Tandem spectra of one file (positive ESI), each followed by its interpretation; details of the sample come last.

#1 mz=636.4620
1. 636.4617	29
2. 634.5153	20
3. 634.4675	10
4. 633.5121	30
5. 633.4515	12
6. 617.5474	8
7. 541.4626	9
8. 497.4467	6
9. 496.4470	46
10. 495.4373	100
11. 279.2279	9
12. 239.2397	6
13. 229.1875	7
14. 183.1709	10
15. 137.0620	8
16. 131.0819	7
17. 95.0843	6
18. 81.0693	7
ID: Tentative composition C33H67NO8P+. tR 12.0 min.
Peaks: 636.4617: C33H67NO8P+ precursor; 495.4373: C31H59O4+; 95.0843: C7H11+; 81.0693: C6H9+

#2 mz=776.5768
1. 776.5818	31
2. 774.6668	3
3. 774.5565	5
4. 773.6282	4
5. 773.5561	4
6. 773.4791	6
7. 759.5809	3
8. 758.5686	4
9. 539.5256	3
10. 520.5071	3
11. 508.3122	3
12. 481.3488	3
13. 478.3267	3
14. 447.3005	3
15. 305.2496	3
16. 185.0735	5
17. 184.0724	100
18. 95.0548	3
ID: A weak lead: PC 34:1;O, C42H82NO9P, [M+H]+. tR 11.9 min.
Peaks: 776.5818: C42H83NO9P+ precursor; 184.0724: C5H15NO4P+

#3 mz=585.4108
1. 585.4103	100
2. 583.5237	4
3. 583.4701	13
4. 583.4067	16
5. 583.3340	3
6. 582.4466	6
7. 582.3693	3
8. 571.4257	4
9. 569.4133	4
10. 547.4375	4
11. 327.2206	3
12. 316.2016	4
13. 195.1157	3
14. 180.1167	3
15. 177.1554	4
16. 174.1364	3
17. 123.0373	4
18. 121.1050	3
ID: Tentative composition C36H57O6+. A better scan would help confirm this. tR 11.3 min.

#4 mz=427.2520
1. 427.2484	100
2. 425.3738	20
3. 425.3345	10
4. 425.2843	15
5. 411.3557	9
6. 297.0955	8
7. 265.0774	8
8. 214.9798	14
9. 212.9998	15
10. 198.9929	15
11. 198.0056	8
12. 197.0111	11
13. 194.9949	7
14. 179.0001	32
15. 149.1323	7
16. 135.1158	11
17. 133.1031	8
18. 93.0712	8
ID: By mass alone: 149.1323 C11H17+. No confident formula. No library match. tR 11.6 min.

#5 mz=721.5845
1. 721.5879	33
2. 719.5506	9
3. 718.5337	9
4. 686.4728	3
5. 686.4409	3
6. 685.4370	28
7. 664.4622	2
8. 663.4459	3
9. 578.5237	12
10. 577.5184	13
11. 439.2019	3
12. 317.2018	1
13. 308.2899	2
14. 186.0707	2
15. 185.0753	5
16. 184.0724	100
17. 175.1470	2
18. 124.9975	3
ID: Likely formula C39H81N2O7P ([M+H]+, ion C39H82N2O7P+). A better scan would help confirm this. tR 11.9 min.
Peaks: 721.5879: C39H82N2O7P+ precursor; 578.5237: C33H73NO4P+; 184.0724: C5H15NO4P+

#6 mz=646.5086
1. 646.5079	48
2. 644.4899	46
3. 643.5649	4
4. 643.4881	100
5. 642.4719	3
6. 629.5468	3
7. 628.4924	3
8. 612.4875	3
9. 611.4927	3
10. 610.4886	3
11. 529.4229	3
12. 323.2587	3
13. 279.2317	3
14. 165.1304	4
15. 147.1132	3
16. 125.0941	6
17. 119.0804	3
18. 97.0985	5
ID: Tentative composition C40H69O6+. What was isolated is the M+1 isotope of that ion. tR 12.0 min.

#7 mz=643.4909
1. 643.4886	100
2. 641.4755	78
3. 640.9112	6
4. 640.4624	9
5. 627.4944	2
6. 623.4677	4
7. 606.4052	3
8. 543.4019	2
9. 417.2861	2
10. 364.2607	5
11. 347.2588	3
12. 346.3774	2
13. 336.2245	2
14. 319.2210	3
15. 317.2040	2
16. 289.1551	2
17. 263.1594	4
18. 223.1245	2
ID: Tentative composition C38H68NaO6+. A better scan would help confirm this. tR 11.6 min.

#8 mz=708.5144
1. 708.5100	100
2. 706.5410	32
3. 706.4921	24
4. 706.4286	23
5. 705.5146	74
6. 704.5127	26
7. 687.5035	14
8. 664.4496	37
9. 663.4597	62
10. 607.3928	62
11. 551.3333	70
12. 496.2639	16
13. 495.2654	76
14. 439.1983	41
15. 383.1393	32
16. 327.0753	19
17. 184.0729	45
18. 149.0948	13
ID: Tentative composition C37H75NO9P+. tR 11.4 min.

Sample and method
Organism: Mus musculus
Mass spectrometer: maXis
Preparation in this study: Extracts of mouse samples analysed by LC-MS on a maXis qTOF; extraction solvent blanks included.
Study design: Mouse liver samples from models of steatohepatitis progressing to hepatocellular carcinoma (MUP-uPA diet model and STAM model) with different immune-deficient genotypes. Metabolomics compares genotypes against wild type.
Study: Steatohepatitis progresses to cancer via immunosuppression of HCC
Keywords: HCC, NAFLD, NASH
